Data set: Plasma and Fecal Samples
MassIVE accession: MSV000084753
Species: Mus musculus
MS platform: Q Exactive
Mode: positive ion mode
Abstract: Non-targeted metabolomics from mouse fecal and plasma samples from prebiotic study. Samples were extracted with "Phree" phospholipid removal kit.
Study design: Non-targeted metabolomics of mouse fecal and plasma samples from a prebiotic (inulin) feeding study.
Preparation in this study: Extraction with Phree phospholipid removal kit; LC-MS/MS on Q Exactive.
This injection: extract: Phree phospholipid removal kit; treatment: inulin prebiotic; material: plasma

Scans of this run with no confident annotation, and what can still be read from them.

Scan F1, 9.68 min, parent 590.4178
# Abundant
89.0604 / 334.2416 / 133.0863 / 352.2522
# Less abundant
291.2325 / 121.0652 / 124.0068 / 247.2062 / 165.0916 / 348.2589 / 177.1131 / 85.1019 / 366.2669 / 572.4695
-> Low-mass fragments fit 165.0916 C10H13O2+, 133.0863 C6H13O3+, 121.0652 C8H9O+, 89.0604 C4H9O2+, 85.1019 C6H13+. Formula: undetermined. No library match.

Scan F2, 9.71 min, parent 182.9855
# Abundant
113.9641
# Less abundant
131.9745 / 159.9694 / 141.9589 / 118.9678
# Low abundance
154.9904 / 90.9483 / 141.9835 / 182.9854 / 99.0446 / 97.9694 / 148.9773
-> Reads as inorganic or metal-containing ion. Estimated probability 0.80.

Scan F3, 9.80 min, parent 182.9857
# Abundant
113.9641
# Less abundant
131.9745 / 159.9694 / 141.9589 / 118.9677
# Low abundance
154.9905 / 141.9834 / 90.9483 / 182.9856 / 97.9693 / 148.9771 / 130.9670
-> Reads as inorganic or metal-containing ion. Estimated probability 0.80.

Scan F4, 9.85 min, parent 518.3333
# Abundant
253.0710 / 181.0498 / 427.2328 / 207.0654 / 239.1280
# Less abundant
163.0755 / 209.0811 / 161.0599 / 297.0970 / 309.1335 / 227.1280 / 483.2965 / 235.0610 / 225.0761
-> Ion C26H48NO9+, likely [M+NH4]+ of C26H44O9; structure open. Estimated probability 0.81.
Annotated peaks: m/z 161.0599 C10H9O2+; m/z 163.0755 C10H11O2+; m/z 181.0498 C9H9O4+; m/z 207.0654 C11H11O4+; m/z 209.0811 C11H13O4+; m/z 225.0761 C11H13O5+; m/z 227.1280 C12H19O4+; m/z 235.0610 C12H11O5+; m/z 239.1280 C13H19O4+; m/z 253.0710 C12H13O6+; m/z 483.2965 C26H43O8+ loss of H2O + NH3

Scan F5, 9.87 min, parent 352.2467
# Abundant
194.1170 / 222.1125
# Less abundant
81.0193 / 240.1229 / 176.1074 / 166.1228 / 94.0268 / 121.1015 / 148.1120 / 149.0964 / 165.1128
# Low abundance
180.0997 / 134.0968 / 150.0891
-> Tentative composition C18H35NNaO4+. A better scan would help confirm this.

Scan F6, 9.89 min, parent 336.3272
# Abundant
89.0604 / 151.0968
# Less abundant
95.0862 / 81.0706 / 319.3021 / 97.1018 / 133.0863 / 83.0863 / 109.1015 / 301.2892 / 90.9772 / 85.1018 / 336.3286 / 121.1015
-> Tentative composition C22H42NO+. Estimated probability 0.87.
Annotated peaks: m/z 81.0706 C6H9+; m/z 83.0863 C6H11+; m/z 85.1018 C6H13+; m/z 95.0862 C7H11+; m/z 97.1018 C7H13+; m/z 109.1015 C8H13+; m/z 121.1015 C9H13+; m/z 301.2892 C22H37+ loss of H2O + NH3; m/z 336.3286 C22H42NO+ (precursor)

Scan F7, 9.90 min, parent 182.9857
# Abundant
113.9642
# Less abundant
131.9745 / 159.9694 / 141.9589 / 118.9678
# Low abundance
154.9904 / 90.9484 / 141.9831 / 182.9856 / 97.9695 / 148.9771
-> Reads as inorganic or metal-containing ion. Estimated probability 0.80.

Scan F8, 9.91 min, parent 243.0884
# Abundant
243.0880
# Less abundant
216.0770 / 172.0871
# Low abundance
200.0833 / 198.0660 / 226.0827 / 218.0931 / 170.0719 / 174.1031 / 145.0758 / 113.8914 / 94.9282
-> Likely lumichrome, Cc1cc2nc3[nH]c(=O)[nH]c(=O)c3nc2cc1C (C12H10N4O2, [M+H]+). Likely class: Pteridines and derivatives. Estimated probability 0.77.
Annotated peaks: m/z 145.0758 C9H9N2+ loss of C3H2N2O2; m/z 170.0719 C10H8N3+ loss of C2H3NO2; m/z 172.0871 C10H10N3+ loss of C2HNO2; m/z 198.0660 C11H8N3O+ loss of CH3NO; m/z 200.0833 C11H10N3O+ loss of HNCO; m/z 216.0770 C11H10N3O2+ loss of HCN; m/z 243.0880 C12H11N4O2+ (precursor)
Possible structures for C12H10N4O2 [M+H]+ (probability): lumichrome, Cc1cc2nc3[nH]c(=O)[nH]c(=O)c3nc2cc1C (77%); other (23%)

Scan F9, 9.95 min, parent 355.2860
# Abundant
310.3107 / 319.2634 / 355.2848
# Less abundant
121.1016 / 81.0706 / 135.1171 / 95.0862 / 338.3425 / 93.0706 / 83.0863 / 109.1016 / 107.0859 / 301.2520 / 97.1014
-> Ion formula C21H39O4+; adduct and structure open. Estimated probability 1.00.
Annotated peaks: m/z 81.0706 C6H9+; m/z 83.0863 C6H11+; m/z 93.0706 C7H9+; m/z 95.0862 C7H11+; m/z 97.1014 C7H13+; m/z 107.0859 C8H11+; m/z 109.1016 C8H13+; m/z 121.1016 C9H13+; m/z 135.1171 C10H15+; m/z 319.2634 C21H35O2+ loss of 2 H2O; m/z 355.2848 C21H39O4+ (precursor)

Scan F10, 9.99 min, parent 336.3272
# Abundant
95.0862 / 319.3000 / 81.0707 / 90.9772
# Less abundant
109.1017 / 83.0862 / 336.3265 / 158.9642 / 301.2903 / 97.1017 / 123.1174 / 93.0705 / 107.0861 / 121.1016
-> A weak lead: FA 22:2 amide, C22H41NO, [M+H]+. Estimated probability 0.74.
Annotated peaks: m/z 81.0707 C6H9+; m/z 83.0862 C6H11+; m/z 93.0705 C7H9+; m/z 95.0862 C7H11+; m/z 97.1017 C7H13+; m/z 107.0861 C8H11+; m/z 109.1017 C8H13+; m/z 121.1016 C9H13+; m/z 123.1174 C9H15+; m/z 301.2903 C22H37+ loss of H2O + NH3; m/z 319.3000 C22H39O+ loss of NH3; m/z 336.3265 C22H42NO+ (precursor)

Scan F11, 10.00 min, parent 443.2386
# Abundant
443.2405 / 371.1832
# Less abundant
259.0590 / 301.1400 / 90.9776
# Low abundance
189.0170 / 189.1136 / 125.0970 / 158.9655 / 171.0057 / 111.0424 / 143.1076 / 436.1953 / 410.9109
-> Low-mass fragments fit 143.1076 C8H15O2+, 125.0970 C8H13O+. Formula: undetermined. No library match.

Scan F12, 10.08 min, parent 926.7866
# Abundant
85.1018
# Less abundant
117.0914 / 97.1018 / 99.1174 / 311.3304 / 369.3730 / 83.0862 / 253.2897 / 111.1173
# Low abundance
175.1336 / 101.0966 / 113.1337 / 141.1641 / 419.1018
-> Tentative composition C51H108NO12+. Estimated probability 0.62.
Annotated peaks: m/z 83.0862 C6H11+; m/z 85.1018 C6H13+; m/z 97.1018 C7H13+; m/z 99.1174 C7H15+; m/z 101.0966 C6H13O+; m/z 111.1173 C8H15+; m/z 113.1337 C8H17+; m/z 117.0914 C6H13O2+; m/z 141.1641 C10H21+; m/z 175.1336 C9H19O3+; m/z 253.2897 C18H37+; m/z 369.3730 C24H49O2+
Possible structures for C51H104O12 [M+NH4]+ (probability): CCCCCCCCCCCCCCCCCCOCC(C)OCC(C)OCC(C)OCC(C)OCC(C)OCC(C)OCC(C)OCC(C)OCC(C)OCC(C)OCC(C)O (in silico) (16%); other (84%)

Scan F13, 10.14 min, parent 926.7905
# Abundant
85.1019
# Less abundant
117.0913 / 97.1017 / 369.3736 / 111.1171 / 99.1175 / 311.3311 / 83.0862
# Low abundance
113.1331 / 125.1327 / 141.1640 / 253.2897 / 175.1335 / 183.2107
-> Tentative composition C51H108NO12+. Estimated probability 0.62.
Annotated peaks: m/z 83.0862 C6H11+; m/z 85.1019 C6H13+; m/z 97.1017 C7H13+; m/z 99.1175 C7H15+; m/z 111.1171 C8H15+; m/z 113.1331 C8H17+; m/z 117.0913 C6H13O2+; m/z 125.1327 C9H17+; m/z 141.1640 C10H21+; m/z 175.1335 C9H19O3+; m/z 183.2107 C13H27+; m/z 253.2897 C18H37+; m/z 311.3311 C21H43O+; m/z 369.3736 C24H49O2+
Possible structures for C51H104O12 [M+NH4]+ (probability): CCCCCCCCCCCCCCCCCCOCC(C)OCC(C)OCC(C)OCC(C)OCC(C)OCC(C)OCC(C)OCC(C)OCC(C)OCC(C)OCC(C)O (in silico) (16%); other (84%)

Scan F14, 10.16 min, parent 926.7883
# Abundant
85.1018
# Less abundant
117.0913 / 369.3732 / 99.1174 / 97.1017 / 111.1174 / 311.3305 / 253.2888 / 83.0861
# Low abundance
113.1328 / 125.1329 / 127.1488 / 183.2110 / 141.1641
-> Tentative composition C51H108NO12+. Estimated probability 0.62.
Annotated peaks: m/z 83.0861 C6H11+; m/z 85.1018 C6H13+; m/z 97.1017 C7H13+; m/z 99.1174 C7H15+; m/z 111.1174 C8H15+; m/z 113.1328 C8H17+; m/z 117.0913 C6H13O2+; m/z 125.1329 C9H17+; m/z 127.1488 C9H19+; m/z 141.1641 C10H21+; m/z 183.2110 C13H27+; m/z 253.2888 C18H37+; m/z 369.3732 C24H49O2+
Possible structures for C51H104O12 [M+NH4]+ (probability): CCCCCCCCCCCCCCCCCCOCC(C)OCC(C)OCC(C)OCC(C)OCC(C)OCC(C)OCC(C)OCC(C)OCC(C)OCC(C)OCC(C)O (in silico) (16%); other (84%)

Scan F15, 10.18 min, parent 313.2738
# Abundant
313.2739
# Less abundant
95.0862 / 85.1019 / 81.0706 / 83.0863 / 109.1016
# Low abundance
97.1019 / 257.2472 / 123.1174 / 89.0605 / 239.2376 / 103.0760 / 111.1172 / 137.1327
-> Probably MG 16:0, C19H38O4, as [M+H-H2O]+. Estimated probability 0.77.
Annotated peaks: m/z 81.0706 C6H9+; m/z 83.0863 C6H11+; m/z 85.1019 C6H13+; m/z 95.0862 C7H11+; m/z 97.1019 C7H13+; m/z 103.0760 C5H11O2+; m/z 109.1016 C8H13+; m/z 111.1172 C8H15+; m/z 123.1174 C9H15+; m/z 137.1327 C10H17+; m/z 239.2376 C16H31O+ loss of C3H6O2; m/z 313.2739 C19H37O3+ (precursor)
